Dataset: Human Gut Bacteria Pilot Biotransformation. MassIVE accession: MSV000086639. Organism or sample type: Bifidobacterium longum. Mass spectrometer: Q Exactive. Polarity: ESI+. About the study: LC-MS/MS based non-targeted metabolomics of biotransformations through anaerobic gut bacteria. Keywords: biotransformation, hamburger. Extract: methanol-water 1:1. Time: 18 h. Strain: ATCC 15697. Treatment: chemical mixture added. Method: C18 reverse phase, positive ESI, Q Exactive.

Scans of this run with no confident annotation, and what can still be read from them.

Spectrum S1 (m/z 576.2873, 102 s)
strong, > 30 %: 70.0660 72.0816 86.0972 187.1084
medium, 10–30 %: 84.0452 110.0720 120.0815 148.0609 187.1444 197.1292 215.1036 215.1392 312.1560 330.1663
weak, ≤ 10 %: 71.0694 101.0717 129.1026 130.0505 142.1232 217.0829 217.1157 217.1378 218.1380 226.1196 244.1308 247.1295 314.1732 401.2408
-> Likely formula C27H38N6O8 ([M+H]+, ion C27H39N6O8+). What was isolated is the M+1 isotope of that ion.

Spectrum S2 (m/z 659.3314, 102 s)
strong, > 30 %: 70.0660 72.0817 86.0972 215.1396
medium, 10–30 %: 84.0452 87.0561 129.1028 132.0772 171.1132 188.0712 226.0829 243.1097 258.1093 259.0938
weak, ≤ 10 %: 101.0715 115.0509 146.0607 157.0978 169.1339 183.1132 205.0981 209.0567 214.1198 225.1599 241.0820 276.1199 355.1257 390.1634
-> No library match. No formula scored well. By mass alone: 171.1132 C8H15N2O2+, 169.1339 C9H17N2O+, 157.0978 C7H13N2O2+, 129.1028 C6H13N2O+, 115.0509 C4H7N2O2+, 101.0715 C4H9N2O+, 87.0561 C3H7N2O+, 86.0972 C5H12N+, 84.0452 C4H6NO+, 72.0817 C4H10N+.

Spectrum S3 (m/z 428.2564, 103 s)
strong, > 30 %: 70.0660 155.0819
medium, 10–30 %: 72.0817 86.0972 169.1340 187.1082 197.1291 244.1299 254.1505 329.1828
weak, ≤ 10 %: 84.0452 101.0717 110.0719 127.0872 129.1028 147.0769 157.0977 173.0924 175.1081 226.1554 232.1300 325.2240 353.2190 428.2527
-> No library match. Candidate ion formulas, none certain: C24H34N3O4+, score 0.15. By mass alone: 173.0924 C7H13N2O3+, 169.1340 C9H17N2O+, 157.0977 C7H13N2O2+, 155.0819 C7H11N2O2+, 129.1028 C6H13N2O+, 127.0872 C6H11N2O+, 110.0719 C5H8N3+, 86.0972 C5H12N+, 72.0817 C4H10N+, 70.0660 C4H8N+.

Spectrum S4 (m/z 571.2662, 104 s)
strong, > 30 %: 70.0660 [C4H8N+] 230.1142
medium, 10–30 %: 72.0816 [C4H10N+] 127.0871 [C6H11N2O+] 213.0876 [C9H13N2O4+] 215.1395 [C10H19N2O3+]
weak, ≤ 10 %: 86.0973 [C5H12N+] 115.0872 116.0712 133.0612 [C4H9N2O3+] 140.0821 155.0819 [C7H11N2O2+] 158.0927 167.0820 [C8H11N2O2+] 187.1083 197.1292 [C10H17N2O2+] 243.1344 [C11H19N2O4+] 247.1115 255.1461 571.2662 [precursor]
-> Tentative composition C28H40N2NaO9+. The call may need more than this one scan.
Structure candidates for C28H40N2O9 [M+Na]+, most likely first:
Antimycin A, CCCCCCC1C(=O)OC(C)C(NC(=O)c2cccc(NC=O)c2O)C(=O)OC(C)C1OC(=O)CC(C)C, p=25%
Antimycin A1a, CCCCCCC1C(=O)OC(C)C(NC(=O)c2cccc(NC=O)c2O)C(=O)OC(C)C1OC(=O)C(C)CC, p=5%
not listed, p=70%

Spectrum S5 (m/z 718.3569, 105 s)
strong, > 30 %: 70.0660 [C4H8N+] 183.1248 [C8H15N4O+] 183.1497 [C10H19N2O+]
medium, 10–30 %: 86.0973 [C5H12N+] 112.0876 [C5H10N3+] 213.0876 227.1145 [C9H15N4O3+] 255.1096 [C10H15N4O4+] 272.1369
weak, ≤ 10 %: 56.0504 60.0565 86.0608 [C4H8NO+] 104.0535 [C4H10NS+] 115.0872 [C5H11N2O+] 140.0822 [C6H10N3O+] 141.1029 157.1094 [C6H13N4O+] 175.1195 [C6H15N4O2+] 195.0771 200.1516 211.1447 212.1038 219.1355
-> Tentative composition C29H52N9O10S+.

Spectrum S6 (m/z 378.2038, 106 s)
strong, > 30 %: 116.0712 [C5H10NO2+] 136.0761 [C8H10NO+] 235.1448 [C13H19N2O2+]
medium, 10–30 %: 70.0660 [C4H8N+] 72.0816 [C4H10N+] 263.1398 [C14H19N2O3+]
weak, ≤ 10 %: 190.1232
-> [M+H]+ of C19H27N3O5; a weak lead is Tyr-Val-Pro, CC(C)C(NC(=O)C(N)Cc1ccc(O)cc1)C(=O)N1CCCC1C(=O)O or something close to it. Class: Carboxylic acids and derivatives.
Structure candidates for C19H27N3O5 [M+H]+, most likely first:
Val-Tyr-Pro, CC(C)C(N)C(=O)NC(Cc1ccc(O)cc1)C(=O)N1CCCC1C(=O)O, p=27%
Tyr-Val-Pro, CC(C)C(NC(=O)C(N)Cc1ccc(O)cc1)C(=O)N1CCCC1C(=O)O, p=20%
not listed, p=53%

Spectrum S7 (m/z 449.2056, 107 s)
strong, > 30 %: 104.0536 [C4H10NS+] 116.0712 [C5H10NO2+] 185.0927 [C8H13N2O3+]
medium, 10–30 %: 56.0505 [C3H6N+] 70.0660 [C4H8N+] 130.0868 [C6H12NO2+] 141.0663 [C6H9N2O2+] 175.1082 [C7H15N2O3+] 203.1033 [C8H15N2O4+] 247.1118 [C10H19N2O3S+] 316.1334 [C13H22N3O4S+]
weak, ≤ 10 %: 61.0116 [C2H5S+] 72.0817 74.0609 [C3H8NO+] 86.0972 [C5H12N+] 112.0766 157.0977 [C7H13N2O2+] 271.1119
-> [M+H]+ of C18H32N4O7S; a weak lead is CSCCC(NC(=O)C(NC(=O)C(N)C(C)O)C(C)O)C(=O)N1CCCC1C(=O)O or something close to it.
Structure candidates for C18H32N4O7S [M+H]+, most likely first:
CSCCC(NC(=O)C(NC(=O)C(N)C(C)O)C(C)O)C(=O)N1CCCC1C(=O)O, p=56%
not listed, p=44%

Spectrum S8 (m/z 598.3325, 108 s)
strong, > 30 %: 70.0661 [C4H8N+] 72.0817 [C4H10N+] 129.1028 [C6H13N2O+]
medium, 10–30 %: 112.0876 [C5H10N3+] 115.0871 [C5H11N2O+] 127.0872 [C6H11N2O+] 175.1080 [C7H15N2O3+] 209.0927 [C10H13N2O3+] 226.1199 [C10H16N3O3+] 240.1467 [C10H18N5O2+] 268.1411 308.1360 598.3356 [precursor]
weak, ≤ 10 %: 55.0552 [C4H7+] 84.0451 [C4H6NO+] 84.0816 [C5H10N+] 86.0608 [C4H8NO+] 86.0971 [C5H12N+] 110.0722 [C5H8N3+] 152.0824 [C7H10N3O+] 155.0820 [C7H11N2O2+] 171.0772 [C7H11N2O3+] 187.1083 [C8H15N2O3+] 208.1089 [C10H14N3O2+] 233.1038 251.1142 280.1425 379.2075
-> Likely formula C25H43N9O8 ([M+H]+, ion C25H44N9O8+).
Structure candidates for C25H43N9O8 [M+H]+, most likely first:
CC(C)C(NC(=O)CNC(=O)C(CCCNC(=N)N)NC(=O)C1CCC(=O)N1)C(=O)NC(C(=O)NCC(=O)O)C(C)C (in silico), p=12%
not listed, p=88%

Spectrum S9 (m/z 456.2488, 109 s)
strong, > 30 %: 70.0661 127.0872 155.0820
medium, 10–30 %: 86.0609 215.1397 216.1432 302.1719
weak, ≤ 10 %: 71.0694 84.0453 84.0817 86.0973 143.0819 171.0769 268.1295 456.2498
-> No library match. No formula scored well. By mass alone: 171.0769 C7H11N2O3+, 155.0820 C7H11N2O2+, 127.0872 C6H11N2O+, 86.0973 C5H12N+, 86.0609 C4H8NO+.

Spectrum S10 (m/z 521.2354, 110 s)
strong, > 30 %: 86.0609 [C4H8NO+] 130.0504 [C5H8NO3+] 147.0769 [C5H11N2O3+] 204.0986 [C7H14N3O4+] 317.1465 [C12H21N4O6+]
medium, 10–30 %: 120.0814 [C8H10N+] 143.0820 [C6H11N2O2+] 171.0770 [C7H11N2O3+] 177.1028 [C10H13N2O+] 187.0720 [C7H11N2O4+]
weak, ≤ 10 %: 68.0504 [C4H6N+] 70.0660 [C4H8N+] 84.0452 [C4H6NO+] 101.0717 [C4H9N2O+] 146.0275 170.0453 [C7H8NO4+] 217.0649 [C16H9O+] 245.0601 259.0932 299.1360 300.1191
-> Likely formula C23H32N6O8 ([M+H]+, ion C23H33N6O8+).
Structure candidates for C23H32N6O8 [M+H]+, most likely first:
NCC(=O)NC(Cc1ccccc1)C(=O)N1CC(O)CC1C(=O)NCC(=O)NC(CCC(N)=O)C(=O)O (in silico), p=21%
not listed, p=79%

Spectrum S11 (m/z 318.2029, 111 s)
strong, > 30 %: 159.1133 [C7H15N2O2+] 173.1291 [C8H17N2O2+]
medium, 10–30 %: 72.0817 [C4H10N+] 86.0973 [C5H12N+] 87.0561 [C3H7N2O+] 132.1024 [C6H14NO2+] 159.0773 [C6H11N2O3+] 187.1084 [C8H15N2O3+]
weak, ≤ 10 %: 60.0454 [C2H6NO+] 70.0660 114.0920 [C6H12NO+] 187.0723 [C7H11N2O4+] 201.1241 [C9H17N2O3+]
-> [M+H]+ of C14H27N3O5; a weak lead is Ser-Val-Leu, CC(C)CC(NC(=O)C(NC(=O)C(N)CO)C(C)C)C(=O)O or something close to it.
Structure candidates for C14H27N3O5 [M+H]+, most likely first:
Ser-Val-Ile, CCC(C)C(NC(=O)C(NC(=O)C(N)CO)C(C)C)C(=O)O, p=20%
Ser-Val-Leu, CC(C)CC(NC(=O)C(NC(=O)C(N)CO)C(C)C)C(=O)O, p=15%
Ser-Leu-Val, CC(C)CC(NC(=O)C(N)CO)C(=O)NC(C(=O)O)C(C)C, p=7%
not listed, p=58%

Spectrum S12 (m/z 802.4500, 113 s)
strong, > 30 %: 70.0661 [C4H8N+] 84.0816 [C5H10N+] 147.0769 [C5H11N2O3+] 244.1300 [C10H18N3O4+]
medium, 10–30 %: 129.1030 [C6H13N2O+] 233.1290 [C13H17N2O2+]
weak, ≤ 10 %: 72.0819 101.1080 [C5H13N2+] 130.0505 [C5H8NO3+] 136.0763 [C8H10NO+] 181.1339 [C10H17N2O+] 182.1295 [C9H16N3O+] 183.1498 [C10H19N2O+] 197.1301 200.1401 [C9H18N3O2+] 227.1031 [C10H15N2O4+] 261.1245 [C14H17N2O3+] 264.1717 [C14H22N3O2+] 281.1980 299.2092 [C14H27N4O3+]
-> Likely CC(NC(=O)C(N)CCCCN)C(=O)NC(C(=O)N1CCCC1C(=O)NC(Cc1ccc(O)cc1)C(=O)N1CCCC1C(=O)NC(CCC(N)=O)C(=O)O)C(C)C or a close isomer (C38H59N9O10, [M+H]+).
Structure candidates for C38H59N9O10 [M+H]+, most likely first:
CC(NC(=O)C(N)CCCCN)C(=O)NC(C(=O)N1CCCC1C(=O)NC(Cc1ccc(O)cc1)C(=O)N1CCCC1C(=O)NC(CCC(N)=O)C(=O)O)C(C)C, p=71%
not listed, p=29%

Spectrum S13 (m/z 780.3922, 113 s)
strong, > 30 %: 70.0660 [C4H8N+] 127.0872 [C6H11N2O+] 155.0820 [C7H11N2O2+]
medium, 10–30 %: 169.1341 [C9H17N2O+] 171.0770 [C7H11N2O3+] 268.1304 [C12H18N3O4+]
weak, ≤ 10 %: 86.0608 [C4H8NO+] 139.0869 143.0824 181.1340 [C10H17N2O+] 203.1033 [C8H15N2O4+] 211.1082 228.0979 [C9H14N3O4+] 242.1142 250.1197 [C12H16N3O3+] 260.1250 [C10H18N3O5+] 325.1526 339.2022
-> Tentative composition C34H54N9O12+. Class: Polypeptides.

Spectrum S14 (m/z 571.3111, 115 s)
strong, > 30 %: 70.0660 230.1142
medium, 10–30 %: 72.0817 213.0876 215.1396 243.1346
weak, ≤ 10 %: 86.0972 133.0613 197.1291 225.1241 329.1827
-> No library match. No formula scored well. By mass alone: 72.0817 C4H10N+, 70.0660 C4H8N+.

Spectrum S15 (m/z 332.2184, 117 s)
strong, > 30 %: 173.1290 [C8H17N2O2+]
medium, 10–30 %: 72.0817 [C4H10N+] 86.0972 [C5H12N+] 101.0717 [C4H9N2O+] 187.1447 [C9H19N2O2+] 201.1240 [C9H17N2O3+]
weak, ≤ 10 %: 74.0609 [C3H8NO+] 84.0452 128.1075 [C7H14NO+] 129.1028 [C6H13N2O+] 215.1397
-> Likely formula C15H29N3O5 ([M+H]+, ion C15H30N3O5+).
Structure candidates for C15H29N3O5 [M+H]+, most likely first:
Thr-Val-Leu, CC(C)CC(NC(=O)C(NC(=O)C(N)C(C)O)C(C)C)C(=O)O, p=20%
Thr-Val-Ile, CCC(C)C(NC(=O)C(NC(=O)C(N)C(C)O)C(C)C)C(=O)O, p=14%
not listed, p=66%

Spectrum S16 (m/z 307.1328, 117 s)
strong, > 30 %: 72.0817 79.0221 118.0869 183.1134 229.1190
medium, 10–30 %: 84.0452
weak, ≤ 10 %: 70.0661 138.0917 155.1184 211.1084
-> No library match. Candidate ion formulas, none certain: C12H23N2O5S+, score 0.75. If right, neutral C12H22N2O5S, [M+H]+. Assuming C12H23N2O5S+: fragments: 229.1190 C10H17N2O4+, 211.1084 C10H15N2O3+, 183.1134 C9H15N2O2+, 155.1184 C8H15N2O+, 138.0917 C8H12NO+, 118.0869 C5H12NO2+, 84.0452 C4H6NO+, 79.0221 C2H7OS+, 72.0817 C4H10N+.

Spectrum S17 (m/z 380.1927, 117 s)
strong, > 30 %: 110.0719 [C5H8N3+] 176.0823 [C9H10N3O+] 221.1039 [C10H13N4O2+] 249.0989 [C11H13N4O3+] 380.1939 [precursor]
medium, 10–30 %: 72.0816 [C4H10N+] 171.1496 [C9H19N2O+] 204.0773 [C10H10N3O2+]
weak, ≤ 10 %: 70.0660 [C4H8N+] 84.0452 [C4H6NO+] 84.0816 86.0972 [C5H12N+] 136.0761 [C8H10NO+] 166.0616 [C7H8N3O2+] 199.1447 [C10H19N2O2+] 267.1094 [C11H15N4O4+] 269.1612 362.1843
-> Likely formula C17H25N5O5 ([M+H]+, ion C17H26N5O5+).

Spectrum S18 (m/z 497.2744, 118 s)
strong, > 30 %: 70.0660 [C4H8N+] 127.0871 [C6H11N2O+] 230.1141 [C9H16N3O4+]
medium, 10–30 %: 86.0972 [C5H12N+] 155.0819 [C7H11N2O2+] 213.0875 [C9H13N2O4+]
weak, ≤ 10 %: 133.0612 [C4H9N2O3+]
-> [M+H]+ of C22H36N6O7; a weak lead is CCC(C)C(NC(=O)C1CCCN1C(=O)CN)C(=O)N1CCCC1C(=O)NC(CC(N)=O)C(=O)O or something close to it. Class: Polypeptides.
Structure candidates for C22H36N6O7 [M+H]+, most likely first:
CCC(C)C(NC(=O)C1CCCN1C(=O)CN)C(=O)N1CCCC1C(=O)NC(CC(N)=O)C(=O)O, p=20%
CC(C)CC(NC(=O)C1CCCN1C(=O)CN)C(=O)N1CCCC1C(=O)NC(CC(N)=O)C(=O)O (in silico), p=6%
not listed, p=74%

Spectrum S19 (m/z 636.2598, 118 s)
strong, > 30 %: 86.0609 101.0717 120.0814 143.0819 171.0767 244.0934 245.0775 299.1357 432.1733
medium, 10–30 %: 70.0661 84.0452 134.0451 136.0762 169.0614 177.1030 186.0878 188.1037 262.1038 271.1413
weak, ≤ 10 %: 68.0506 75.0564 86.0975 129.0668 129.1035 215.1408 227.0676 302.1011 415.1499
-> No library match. No formula scored well. By mass alone: 171.0767 C7H11N2O3+, 169.0614 C7H9N2O3+, 143.0819 C6H11N2O2+, 136.0762 C8H10NO+, 129.0668 C5H9N2O2+, 120.0814 C8H10N+, 101.0717 C4H9N2O+, 86.0609 C4H8NO+, 84.0452 C4H6NO+.
